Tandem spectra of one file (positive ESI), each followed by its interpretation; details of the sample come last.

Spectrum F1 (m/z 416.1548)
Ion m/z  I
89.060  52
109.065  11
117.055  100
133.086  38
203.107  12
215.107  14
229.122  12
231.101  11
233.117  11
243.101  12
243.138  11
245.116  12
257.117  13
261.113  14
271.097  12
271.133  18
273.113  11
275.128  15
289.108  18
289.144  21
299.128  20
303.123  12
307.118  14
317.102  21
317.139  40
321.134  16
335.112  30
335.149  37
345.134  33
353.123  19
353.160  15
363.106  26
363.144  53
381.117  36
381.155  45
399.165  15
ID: Likely formula C18H22O10 ([M+NH4]+, ion C18H26NO10+). It comes off at 259 s.
Peak assignments: 89.060: C4H9O2+; 109.065: C7H9O+; 117.055: C5H9O3+; 133.086: C6H13O3+; 203.107: C13H15O2+; 215.107: C14H15O2+; 229.122: C15H17O2+ (loss of C3H9NO8); 233.117: C14H17O3+ (loss of C4H9NO7); 243.138: C16H19O2+ (loss of C2H7NO8); 257.117: C16H17O3+ (loss of C2H9NO7); 261.113: C15H17O4+ (loss of C3H9NO6); 271.097: C16H15O4+ (loss of C2H11NO6); 271.133: C17H19O3+ (loss of CH7NO7); 273.113: C16H17O4+ (loss of C2H9NO6); 275.128: C16H19O4+ (loss of C2H7NO6); 289.108: C16H17O5+ (loss of C2H9NO5); 289.144: C17H21O4+ (loss of CH5NO6); 303.123: C17H19O5+ (loss of CH7NO5); 307.118: C16H19O6+ (loss of C2H7NO4); 317.102: C17H17O6+ (loss of CH9NO4); 321.134: C17H21O6+ (loss of CH5NO4); 335.112: C17H19O7+ (loss of CH7NO3); 353.123: C17H21O8+ (loss of CH5NO2)

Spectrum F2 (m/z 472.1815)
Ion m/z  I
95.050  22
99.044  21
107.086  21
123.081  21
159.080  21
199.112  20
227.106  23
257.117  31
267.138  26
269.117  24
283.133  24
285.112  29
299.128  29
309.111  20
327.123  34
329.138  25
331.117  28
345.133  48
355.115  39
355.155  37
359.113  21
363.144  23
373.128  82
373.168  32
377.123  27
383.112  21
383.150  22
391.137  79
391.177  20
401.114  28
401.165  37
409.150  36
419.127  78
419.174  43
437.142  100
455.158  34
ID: Likely formula C21H26O11 ([M+NH4]+, ion C21H30NO11+). It comes off at 246 s.
Peak assignments: 95.050: C6H7O+; 99.044: C5H7O2+; 107.086: C8H11+; 123.081: C8H11O+; 159.080: C11H11O+; 199.112: C14H15O+; 227.106: C15H15O2+; 257.117: C16H17O3+; 267.138: C18H19O2+; 283.133: C18H19O3+ (loss of C3H11NO8); 299.128: C18H19O4+ (loss of C3H11NO7); 327.123: C19H19O5+ (loss of C2H11NO6); 329.138: C19H21O5+ (loss of C2H9NO6); 331.117: C18H19O6+ (loss of C3H11NO5); 345.133: C19H21O6+ (loss of C2H9NO5); 359.113: C19H19O7+ (loss of C2H11NO4); 363.144: C19H23O7+ (loss of C2H7NO4); 373.128: C20H21O7+ (loss of CH9NO4); 377.123: C19H21O8+ (loss of C2H9NO3); 383.112: C21H19O7+ (loss of H11NO4); 409.150: C20H25O9+ (loss of CH5NO2)

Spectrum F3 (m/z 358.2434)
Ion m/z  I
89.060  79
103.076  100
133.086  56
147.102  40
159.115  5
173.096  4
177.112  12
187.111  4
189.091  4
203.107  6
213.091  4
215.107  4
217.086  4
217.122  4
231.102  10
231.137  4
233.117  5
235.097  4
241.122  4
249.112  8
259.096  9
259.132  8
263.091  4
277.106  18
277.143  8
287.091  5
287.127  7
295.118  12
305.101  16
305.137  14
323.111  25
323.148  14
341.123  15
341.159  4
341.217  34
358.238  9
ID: [M+NH4]+ of C15H32O8; a weak lead is COCCOCCOCCOCCOCCOCCOCCO or something close to it. It comes off at 238 s.
Peak assignments: 89.060: C4H9O2+; 103.076: C5H11O2+; 133.086: C6H13O3+; 147.102: C7H15O3+; 177.112: C8H17O4+ (loss of C7H19NO4); 187.111: C13H15O+ (loss of C2H21NO7); 189.091: C12H13O2+ (loss of C3H23NO6); 341.217: C15H33O8+ (loss of NH3)
Chance of each structure for C15H32O8 [M+NH4]+: 40% COCCOCCOCCOCCOCCOCCOCCO; 60% not listed

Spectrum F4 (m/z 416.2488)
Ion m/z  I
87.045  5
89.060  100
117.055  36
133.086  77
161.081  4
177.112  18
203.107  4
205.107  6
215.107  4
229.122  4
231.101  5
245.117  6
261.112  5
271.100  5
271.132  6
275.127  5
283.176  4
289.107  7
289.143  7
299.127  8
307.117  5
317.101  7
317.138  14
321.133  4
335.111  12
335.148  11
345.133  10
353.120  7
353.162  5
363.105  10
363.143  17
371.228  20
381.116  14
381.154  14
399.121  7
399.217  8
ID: [M+NH4]+ of C17H34O10; a weak lead is COC(=O)COCCOCCOCCOCCOCCOCCOCCO or something close to it. It comes off at 254 s.
Peak assignments: 87.045: C4H7O2+; 89.060: C4H9O2+; 117.055: C5H9O3+; 133.086: C6H13O3+; 161.081: C7H13O4+; 177.112: C8H17O4+; 203.107: C13H15O2+; 205.107: C9H17O5+; 215.107: C14H15O2+; 283.176: C12H27O7+ (loss of C5H11NO3); 371.228: C16H35O9+ (loss of CH3NO)
Chance of each structure for C17H34O10 [M+NH4]+: 38% COC(=O)COCCOCCOCCOCCOCCOCCOCCO; 62% not listed

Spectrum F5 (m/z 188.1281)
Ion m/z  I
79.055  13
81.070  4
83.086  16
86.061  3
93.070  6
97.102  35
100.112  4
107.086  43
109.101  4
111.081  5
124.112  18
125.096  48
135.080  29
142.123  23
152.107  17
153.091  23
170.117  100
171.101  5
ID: Tentatively 9-amino-9-oxononanoic acid, NC(=O)CCCCCCCC(=O)O (C9H17NO3, [M+H]+). Class: Fatty Acyls. It comes off at 243 s.
Peak assignments: 79.055: C6H7+ (loss of C3H11NO3); 83.086: C6H11+ (loss of C3H7NO3); 93.070: C7H9+ (loss of C2H9NO3); 97.102: C7H13+ (loss of C2H5NO3); 107.086: C8H11+ (loss of CH7NO3); 111.081: C7H11O+ (loss of C2H7NO2); 124.112: C8H14N+ (loss of CH2O2 + H2O); 125.096: C8H13O+ (loss of CH5NO2); 135.080: C9H11O+ (loss of 2 H2O + NH3); 142.123: C8H16NO+ (loss of CH2O2); 152.107: C9H14NO+ (loss of 2 H2O); 153.091: C9H13O2+ (loss of H2O + NH3); 170.117: C9H16NO2+ (loss of H2O); 171.101: C9H15O3+ (loss of NH3)
Chance of each structure for C9H17NO3 [M+H]+: 53% 9-amino-9-oxononanoic acid, NC(=O)CCCCCCCC(=O)O; 7% 8-amino-7-oxononanoic acid, CC(N)C(=O)CCCCCC(=O)O; 5% 8-amino-2-methyl-8-oxooctanoic acid, CC(CCCCCC(N)=O)C(=O)O; 35% not listed

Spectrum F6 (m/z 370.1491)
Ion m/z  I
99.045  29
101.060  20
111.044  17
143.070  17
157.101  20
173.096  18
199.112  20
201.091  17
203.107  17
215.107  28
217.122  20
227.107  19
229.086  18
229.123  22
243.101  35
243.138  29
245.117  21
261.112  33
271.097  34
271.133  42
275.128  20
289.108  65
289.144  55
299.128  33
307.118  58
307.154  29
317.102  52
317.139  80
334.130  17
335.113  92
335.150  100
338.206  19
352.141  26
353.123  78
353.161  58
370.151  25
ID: Likely formula C17H20O8 ([M+NH4]+, ion C17H24NO8+). It comes off at 247 s.
Peak assignments: 99.045: C5H7O2+; 101.060: C5H9O2+; 111.044: C6H7O2+; 143.070: C7H11O3+; 157.101: C12H13+; 173.096: C12H13O+ (loss of C5H11NO7); 199.112: C14H15O+ (loss of C3H9NO7); 201.091: C13H13O2+ (loss of C4H11NO6); 203.107: C13H15O2+ (loss of C4H9NO6); 215.107: C14H15O2+ (loss of C3H9NO6); 217.122: C14H17O2+ (loss of C3H7NO6); 227.107: C15H15O2+ (loss of C2H9NO6); 229.086: C14H13O3+ (loss of C3H11NO5); 229.123: C15H17O2+ (loss of C2H7NO6); 243.101: C15H15O3+ (loss of C2H9NO5); 243.138: C16H19O2+ (loss of CH5NO6); 245.117: C15H17O3+ (loss of C2H7NO5); 261.112: C15H17O4+ (loss of C2H7NO4); 271.097: C16H15O4+ (loss of CH9NO4); 275.128: C16H19O4+ (loss of CH5NO4); 289.108: C16H17O5+ (loss of CH7NO3); 307.118: C16H19O6+ (loss of CH5NO2); 317.102: C17H17O6+ (loss of 2 H2O + NH3); 335.113: C17H19O7+ (loss of H2O + NH3); 353.123: C17H21O8+ (loss of NH3); 370.151: precursor

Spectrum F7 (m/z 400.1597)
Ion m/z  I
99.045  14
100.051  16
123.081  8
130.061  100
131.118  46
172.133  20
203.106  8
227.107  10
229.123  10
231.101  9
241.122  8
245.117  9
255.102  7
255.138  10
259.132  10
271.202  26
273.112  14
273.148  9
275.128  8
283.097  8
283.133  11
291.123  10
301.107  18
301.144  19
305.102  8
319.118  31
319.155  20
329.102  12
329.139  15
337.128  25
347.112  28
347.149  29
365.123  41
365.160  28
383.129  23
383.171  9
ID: Composition C18H26NO9+; not identified further. It comes off at 256 s.

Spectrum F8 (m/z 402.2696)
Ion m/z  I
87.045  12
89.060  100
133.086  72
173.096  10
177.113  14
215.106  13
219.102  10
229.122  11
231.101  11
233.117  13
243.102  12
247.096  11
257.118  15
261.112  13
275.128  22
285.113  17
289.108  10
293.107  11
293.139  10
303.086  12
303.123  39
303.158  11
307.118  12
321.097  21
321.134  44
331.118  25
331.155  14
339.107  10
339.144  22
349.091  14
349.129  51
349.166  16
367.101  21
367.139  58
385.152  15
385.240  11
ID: Likely formula C17H36O9 ([M+NH4]+, ion C17H40NO9+). Much of the strong signal is not assigned to this ion. It comes off at 241 s.

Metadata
Source given for the study: environmental samples
MS platform: Q Exactive
Extract: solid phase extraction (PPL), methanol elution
Material: seawater dissolved organic matter
Depth (m): 10
Setting: nearshore
Method: C18 reverse phase, Q Exactive
Study: DOM samples from Aruba 2019
